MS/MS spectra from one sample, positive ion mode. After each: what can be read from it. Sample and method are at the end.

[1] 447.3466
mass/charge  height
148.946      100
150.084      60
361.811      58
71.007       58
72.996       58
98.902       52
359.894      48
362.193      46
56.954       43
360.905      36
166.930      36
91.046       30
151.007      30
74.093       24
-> Best ion formula, uncertain: C28H47O4+. Much of the strong signal is not assigned to this ion. Elutes at 45.0 min.

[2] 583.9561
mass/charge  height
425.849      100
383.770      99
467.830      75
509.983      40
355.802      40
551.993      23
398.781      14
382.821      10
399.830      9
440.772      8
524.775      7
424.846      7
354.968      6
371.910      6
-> Likely inorganic or metal-containing ion. Confidence 0.65. Elutes at 45.0 min.

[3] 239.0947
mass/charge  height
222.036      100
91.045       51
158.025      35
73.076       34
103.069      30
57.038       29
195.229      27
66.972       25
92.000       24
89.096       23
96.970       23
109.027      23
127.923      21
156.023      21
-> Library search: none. Formula: undetermined. Elutes at 45.0 min.

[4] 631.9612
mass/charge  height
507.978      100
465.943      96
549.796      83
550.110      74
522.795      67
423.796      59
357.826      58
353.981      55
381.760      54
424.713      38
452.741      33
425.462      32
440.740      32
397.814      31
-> Likely inorganic or metal-containing ion. Confidence 0.65. Elutes at 45.0 min.

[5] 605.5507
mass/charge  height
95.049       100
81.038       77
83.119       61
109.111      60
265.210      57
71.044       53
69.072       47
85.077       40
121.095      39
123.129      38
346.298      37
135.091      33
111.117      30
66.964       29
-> Best ion formula, uncertain: C39H73O4+. Elutes at 45.0 min.

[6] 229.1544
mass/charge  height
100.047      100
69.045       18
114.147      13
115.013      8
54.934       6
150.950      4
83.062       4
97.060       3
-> Best ion formula, uncertain: C11H21N2O3+. A better scan would help confirm this. Much of the strong signal is not assigned to this ion. Elutes at 45.1 min.

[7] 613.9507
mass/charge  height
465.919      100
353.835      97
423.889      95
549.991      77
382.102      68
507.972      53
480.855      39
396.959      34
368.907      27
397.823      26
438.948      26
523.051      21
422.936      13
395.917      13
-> Likely inorganic or metal-containing ion. Confidence 0.65. Elutes at 45.0 min.

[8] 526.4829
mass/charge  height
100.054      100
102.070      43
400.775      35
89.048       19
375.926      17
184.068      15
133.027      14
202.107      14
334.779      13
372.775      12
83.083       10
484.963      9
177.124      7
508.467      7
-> Best ion formula, uncertain: C32H64NO4+. Much of the strong signal is not assigned to this ion. Elutes at 45.0 min.

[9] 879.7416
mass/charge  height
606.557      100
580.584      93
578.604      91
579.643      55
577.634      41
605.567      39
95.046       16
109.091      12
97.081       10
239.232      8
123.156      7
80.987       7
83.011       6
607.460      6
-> Best ion formula, uncertain: C57H99O6+. Elutes at 45.0 min.

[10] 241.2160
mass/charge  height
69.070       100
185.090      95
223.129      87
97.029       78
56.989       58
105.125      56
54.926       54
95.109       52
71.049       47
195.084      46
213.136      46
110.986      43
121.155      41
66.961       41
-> Best ion formula, uncertain: C15H29O2+. Much of the strong signal is not assigned to this ion. Elutes at 45.0 min.

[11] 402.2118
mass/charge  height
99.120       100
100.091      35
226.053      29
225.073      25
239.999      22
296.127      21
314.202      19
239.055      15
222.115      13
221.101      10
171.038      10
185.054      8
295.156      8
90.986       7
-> Likely siloxane background ion. A better scan would help confirm this. Confidence 0.93. Elutes at 45.0 min.

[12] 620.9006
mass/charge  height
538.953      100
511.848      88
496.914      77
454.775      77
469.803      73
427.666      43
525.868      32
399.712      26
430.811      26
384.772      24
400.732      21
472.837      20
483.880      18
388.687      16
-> Likely inorganic or metal-containing ion. Confidence 0.65. Elutes at 45.0 min.

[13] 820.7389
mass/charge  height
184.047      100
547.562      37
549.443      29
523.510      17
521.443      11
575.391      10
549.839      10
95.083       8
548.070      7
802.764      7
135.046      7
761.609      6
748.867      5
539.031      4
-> Best ion formula, uncertain: C51H98NO6+. Elutes at 45.0 min.

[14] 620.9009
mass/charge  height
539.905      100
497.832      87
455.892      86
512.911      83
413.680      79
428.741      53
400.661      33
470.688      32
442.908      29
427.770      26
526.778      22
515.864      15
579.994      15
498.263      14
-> Likely inorganic or metal-containing ion. Confidence 0.65. Elutes at 45.0 min.

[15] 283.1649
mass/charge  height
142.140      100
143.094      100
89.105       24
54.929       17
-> Best ion formula, uncertain: C14H23N2O4+. A better scan would help confirm this. Much of the strong signal is not assigned to this ion. Elutes at 45.0 min.

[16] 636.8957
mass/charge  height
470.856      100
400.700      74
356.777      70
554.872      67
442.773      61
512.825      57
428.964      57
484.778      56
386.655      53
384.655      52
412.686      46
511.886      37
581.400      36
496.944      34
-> Likely inorganic or metal-containing ion. Confidence 0.65. Elutes at 45.1 min.

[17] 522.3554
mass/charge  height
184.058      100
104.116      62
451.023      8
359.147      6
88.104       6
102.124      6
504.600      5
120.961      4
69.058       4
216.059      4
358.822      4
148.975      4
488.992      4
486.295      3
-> Best ion formula, uncertain: C26H53NO7P+. Elutes at 45.0 min.

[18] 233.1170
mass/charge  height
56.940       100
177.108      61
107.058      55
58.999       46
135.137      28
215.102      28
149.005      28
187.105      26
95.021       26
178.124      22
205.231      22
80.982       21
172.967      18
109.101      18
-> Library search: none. Formula: undetermined. Elutes at 45.0 min.

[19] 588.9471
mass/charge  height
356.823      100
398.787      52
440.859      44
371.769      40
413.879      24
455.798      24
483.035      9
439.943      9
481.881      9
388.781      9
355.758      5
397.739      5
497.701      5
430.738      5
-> Likely inorganic or metal-containing ion. Confidence 0.65. Elutes at 45.0 min.

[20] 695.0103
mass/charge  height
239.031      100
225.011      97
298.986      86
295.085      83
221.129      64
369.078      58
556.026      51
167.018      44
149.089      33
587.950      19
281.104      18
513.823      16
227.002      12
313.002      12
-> Likely inorganic or metal-containing ion. A better scan would help confirm this. Confidence 0.76. Elutes at 45.0 min.

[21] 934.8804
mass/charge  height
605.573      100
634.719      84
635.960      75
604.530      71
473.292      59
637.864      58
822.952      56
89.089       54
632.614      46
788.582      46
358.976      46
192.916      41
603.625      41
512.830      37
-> Composition C59H116NO6+; not identified further. Much of the strong signal is not assigned to this ion. Elutes at 45.0 min.

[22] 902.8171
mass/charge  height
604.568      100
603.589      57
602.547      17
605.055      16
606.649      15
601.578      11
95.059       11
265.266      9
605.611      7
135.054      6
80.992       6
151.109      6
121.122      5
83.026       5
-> Best ion formula, uncertain: C57H108NO6+. Elutes at 45.0 min.

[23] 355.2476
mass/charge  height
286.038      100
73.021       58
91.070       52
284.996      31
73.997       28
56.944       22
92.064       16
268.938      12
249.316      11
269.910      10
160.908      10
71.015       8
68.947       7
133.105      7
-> Best ion formula, uncertain: C20H35O5+. Another ion of the same compound would help confirm this. Much of the strong signal is not assigned to this ion. Elutes at 45.0 min.

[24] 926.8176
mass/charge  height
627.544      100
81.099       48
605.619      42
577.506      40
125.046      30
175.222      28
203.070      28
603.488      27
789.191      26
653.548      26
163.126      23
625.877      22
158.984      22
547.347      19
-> Composition C59H108NO6+; not identified further. Elutes at 45.0 min.

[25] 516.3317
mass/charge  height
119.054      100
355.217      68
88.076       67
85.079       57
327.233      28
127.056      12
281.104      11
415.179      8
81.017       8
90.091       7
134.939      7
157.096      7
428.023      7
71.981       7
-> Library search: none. Formula: undetermined. Elutes at 45.0 min.

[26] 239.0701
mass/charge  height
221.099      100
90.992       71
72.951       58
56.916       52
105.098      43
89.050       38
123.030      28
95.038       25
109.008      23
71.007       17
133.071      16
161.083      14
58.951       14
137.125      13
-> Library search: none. Formula: undetermined. Elutes at 45.0 min.

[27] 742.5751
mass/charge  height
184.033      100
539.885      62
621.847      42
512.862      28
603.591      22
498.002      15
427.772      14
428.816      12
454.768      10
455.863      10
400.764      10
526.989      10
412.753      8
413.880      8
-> Best ion formula, uncertain: C42H81NO7P+. A better scan would help confirm this. Much of the strong signal is not assigned to this ion. Elutes at 45.0 min.

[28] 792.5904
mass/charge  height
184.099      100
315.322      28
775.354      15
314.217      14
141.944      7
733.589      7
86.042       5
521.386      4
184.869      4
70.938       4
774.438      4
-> Best ion formula, uncertain: C46H83NO7P+. A better scan would help confirm this. Much of the strong signal is not assigned to this ion. Elutes at 45.0 min.

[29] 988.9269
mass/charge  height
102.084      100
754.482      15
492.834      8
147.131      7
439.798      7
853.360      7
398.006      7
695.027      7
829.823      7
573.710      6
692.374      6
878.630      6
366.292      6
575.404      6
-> Best ion formula, uncertain: C63H122NO6+. Much of the strong signal is not assigned to this ion. Elutes at 45.0 min.

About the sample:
Source: Homo sapiens
Acquired on: Orbitrap Eclipse
Material: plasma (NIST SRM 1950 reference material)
Method: MS/MS in quadrupole linear ion trap
Title: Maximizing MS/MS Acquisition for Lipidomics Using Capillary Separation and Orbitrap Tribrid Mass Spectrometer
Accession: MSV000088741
